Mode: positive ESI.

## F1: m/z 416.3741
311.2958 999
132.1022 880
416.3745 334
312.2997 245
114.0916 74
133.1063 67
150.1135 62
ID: [M+H]+ of C24H49NO4; a weak lead is CCCCCCCCCCCCCCCCCC(=O)OCCN(CCO)CCO or something close to it. Likely class: Fatty Acyls. (p = 0.63). Retention time: 7.4 min.
Possible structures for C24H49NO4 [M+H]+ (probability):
CCCCCCCCCCCCCCCCCC(=O)OCCN(CCO)CCO, p=63%
something else, p=37%
Peak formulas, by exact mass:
114.0916 = C6H12NO+
132.1022 = C6H14NO2+
150.1135 = C6H16NO3+
311.2958 = C20H39O2+
416.3745 = C24H50NO4+ precursor

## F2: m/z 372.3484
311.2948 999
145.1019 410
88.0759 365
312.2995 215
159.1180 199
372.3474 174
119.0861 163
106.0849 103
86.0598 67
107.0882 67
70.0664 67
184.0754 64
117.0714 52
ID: [M+H]+ of C22H45NO3; a weak lead is N,N-bis(2-hydroxyethyl)octadecanamide, CCCCCCCCCCCCCCCCCC(=O)N(CCO)CCO or something close to it. Likely class: Fatty Acyls. (p = 0.50). Retention time: 7.5 min.
Possible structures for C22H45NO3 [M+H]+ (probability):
N,N-bis(2-hydroxyethyl)octadecanamide, CCCCCCCCCCCCCCCCCC(=O)N(CCO)CCO, p=35%
2-(2-hydroxyethylamino)ethyl octadecanoate, CCCCCCCCCCCCCCCCCC(=O)OCCNCCO, p=4%
something else, p=61%
Peak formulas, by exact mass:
70.0664 = C4H8N+
86.0598 = C4H8NO+
88.0759 = C4H10NO+
117.0714 = C9H9+
119.0861 = C9H11+
145.1019 = C11H13+
159.1180 = C12H15+
311.2948 = C20H39O2+ (C2H7NO lost)
372.3474 = C22H46NO3+ precursor

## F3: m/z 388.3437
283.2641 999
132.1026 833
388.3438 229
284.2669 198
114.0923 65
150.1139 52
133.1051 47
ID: Likely 2-[bis(2-hydroxyethyl)amino]ethyl hexadecanoate, CCCCCCCCCCCCCCCC(=O)OCCN(CCO)CCO or a close isomer (C22H45NO4, [M+H]+). Likely class: Fatty Acyls. (p = 0.71). Retention time: 6.8 min.
Possible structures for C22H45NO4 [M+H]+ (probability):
2-[bis(2-hydroxyethyl)amino]ethyl hexadecanoate, CCCCCCCCCCCCCCCC(=O)OCCN(CCO)CCO, p=71%
something else, p=29%
Peak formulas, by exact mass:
114.0923 = C6H12NO+
132.1026 = C6H14NO2+
150.1139 = C6H16NO3+
283.2641 = C18H35O2+
388.3438 = C22H46NO4+ precursor

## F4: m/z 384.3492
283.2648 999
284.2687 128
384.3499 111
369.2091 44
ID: Best ion formula, uncertain: C23H46NO3+. (p = 0.85). Retention time: 7.2 min.
Peak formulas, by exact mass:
283.2648 = C18H35O2+
384.3499 = C23H46NO3+ precursor

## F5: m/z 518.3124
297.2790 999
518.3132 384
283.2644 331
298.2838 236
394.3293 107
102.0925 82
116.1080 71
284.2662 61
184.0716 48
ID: No annotation. Retention time: 7.3 min.

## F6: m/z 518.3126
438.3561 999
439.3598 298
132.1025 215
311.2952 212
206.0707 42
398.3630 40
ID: Likely formula C24H49NO7S ([M+Na]+, ion C24H49NNaO7S+). (p = 0.89). Retention time: 7.6 min.
Possible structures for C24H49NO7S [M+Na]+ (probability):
CCCCCCCCCCCCCCCCCC(=O)OCCN(CCO)CCOS(=O)(=O)O (in silico), p=21%
something else, p=79%
Peak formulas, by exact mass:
132.1025 = C6H14NO2+
311.2952 = C20H39O2+
438.3561 = C24H49NNaO4+ (SO3 lost)

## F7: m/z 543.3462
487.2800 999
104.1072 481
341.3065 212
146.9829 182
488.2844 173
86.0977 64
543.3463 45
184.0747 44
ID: No annotation. Retention time: 7.1 min.

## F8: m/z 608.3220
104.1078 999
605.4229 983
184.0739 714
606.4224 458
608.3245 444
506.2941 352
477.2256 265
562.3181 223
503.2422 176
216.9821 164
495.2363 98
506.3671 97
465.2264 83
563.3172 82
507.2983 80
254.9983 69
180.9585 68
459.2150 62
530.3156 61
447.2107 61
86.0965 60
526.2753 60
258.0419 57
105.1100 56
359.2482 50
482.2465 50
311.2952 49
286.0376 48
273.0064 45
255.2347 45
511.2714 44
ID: Precursor loses CH2O2 to 562.3181. Retention time: 7.1 min.

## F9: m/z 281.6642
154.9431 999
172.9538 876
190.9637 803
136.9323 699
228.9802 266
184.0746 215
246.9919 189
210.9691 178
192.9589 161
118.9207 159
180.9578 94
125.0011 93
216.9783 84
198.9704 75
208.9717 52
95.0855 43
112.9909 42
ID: Reads as inorganic or metal-containing ion. (p = 0.80). Retention time: 7.0 min.

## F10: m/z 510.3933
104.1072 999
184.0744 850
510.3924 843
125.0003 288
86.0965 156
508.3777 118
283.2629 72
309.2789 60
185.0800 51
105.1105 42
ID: Probably LPC O-18:0, C26H56NO6P, as [M+H]+. (p = 0.77). Retention time: 7.3 min.
Peak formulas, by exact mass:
86.0965 = C5H12N+
104.1072 = C5H14NO+
125.0003 = C2H6O4P+
184.0744 = C5H15NO4P+
283.2629 = C18H35O2+
510.3924 = C26H57NO6P+ precursor

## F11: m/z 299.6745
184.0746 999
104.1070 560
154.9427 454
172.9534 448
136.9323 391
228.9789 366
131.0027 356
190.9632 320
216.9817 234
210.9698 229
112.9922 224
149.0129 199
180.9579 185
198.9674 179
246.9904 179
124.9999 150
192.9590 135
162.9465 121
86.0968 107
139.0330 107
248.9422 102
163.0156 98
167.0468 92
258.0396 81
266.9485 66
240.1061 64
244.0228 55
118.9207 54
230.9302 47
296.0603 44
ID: Unknown. Retention time: 7.1 min.

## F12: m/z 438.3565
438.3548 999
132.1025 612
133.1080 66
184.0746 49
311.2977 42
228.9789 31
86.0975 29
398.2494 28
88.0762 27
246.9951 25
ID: Likely formula C24H49NO4 ([M+Na]+, ion C24H49NNaO4+). (p = 0.77). Retention time: 7.5 min.
Possible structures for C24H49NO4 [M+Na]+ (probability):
CCCCCCCCCCCCCCCCCC(=O)OCCN(CCO)CCO, p=46%
something else, p=54%
Peak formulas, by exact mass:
86.0975 = C5H12N+
88.0762 = C4H10NO+
132.1025 = C6H14NO2+
311.2977 = C20H39O2+
438.3548 = C24H49NNaO4+ precursor

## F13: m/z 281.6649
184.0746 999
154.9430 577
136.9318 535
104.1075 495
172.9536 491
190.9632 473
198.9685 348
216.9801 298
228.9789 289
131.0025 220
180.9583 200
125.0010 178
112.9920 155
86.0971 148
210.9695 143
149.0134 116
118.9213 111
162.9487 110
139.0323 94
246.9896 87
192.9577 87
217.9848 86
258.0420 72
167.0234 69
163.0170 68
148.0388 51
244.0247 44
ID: Reads as inorganic or metal-containing ion. A better scan would help confirm this. (p = 0.76). Retention time: 7.1 min.

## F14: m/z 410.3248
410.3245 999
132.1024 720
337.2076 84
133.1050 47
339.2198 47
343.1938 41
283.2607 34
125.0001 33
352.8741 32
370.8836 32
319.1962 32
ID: Likely formula C22H45NO4 ([M+Na]+, ion C22H45NNaO4+). Likely class: Fatty Acyls. Another ion of the same compound would help confirm this. (p = 0.90). Retention time: 6.8 min.
Peak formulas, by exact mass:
132.1024 = C6H14NO2+
410.3245 = C22H45NNaO4+ precursor

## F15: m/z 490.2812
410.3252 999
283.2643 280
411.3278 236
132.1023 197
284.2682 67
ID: Likely formula C22H45NO7S ([M+Na]+, ion C22H45NNaO7S+). (p = 0.83). Retention time: 6.9 min.
Possible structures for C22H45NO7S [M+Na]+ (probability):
CCCCCCCCCCCCCCCC(=O)OCCN(CCO)CCOS(=O)(=O)O (in silico), p=20%
something else, p=80%
Peak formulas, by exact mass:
132.1023 = C6H14NO2+
283.2643 = C18H35O2+
410.3252 = C22H45NNaO4+ (SO3 lost)

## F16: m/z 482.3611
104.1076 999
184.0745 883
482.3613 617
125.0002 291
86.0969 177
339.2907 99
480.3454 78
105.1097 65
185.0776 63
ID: Probably LPC O-16:0, C24H52NO6P, as [M+H]+. (p = 0.75). Retention time: 6.6 min.
Peak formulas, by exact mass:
86.0969 = C5H12N+
104.1076 = C5H14NO+
125.0002 = C2H6O4P+
184.0745 = C5H15NO4P+
339.2907 = C21H39O3+
482.3613 = C24H53NO6P+ precursor

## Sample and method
Organism or sample type: Mus musculus
MS platform: impact
Study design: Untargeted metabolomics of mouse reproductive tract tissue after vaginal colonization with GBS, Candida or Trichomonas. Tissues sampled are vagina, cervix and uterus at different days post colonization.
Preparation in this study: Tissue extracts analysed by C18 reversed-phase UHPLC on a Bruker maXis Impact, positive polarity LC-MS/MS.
Material: cervix
Method: C18 RP-UHPLC positive maXis Impact
Treatment: Trichomonas colonization
Tags: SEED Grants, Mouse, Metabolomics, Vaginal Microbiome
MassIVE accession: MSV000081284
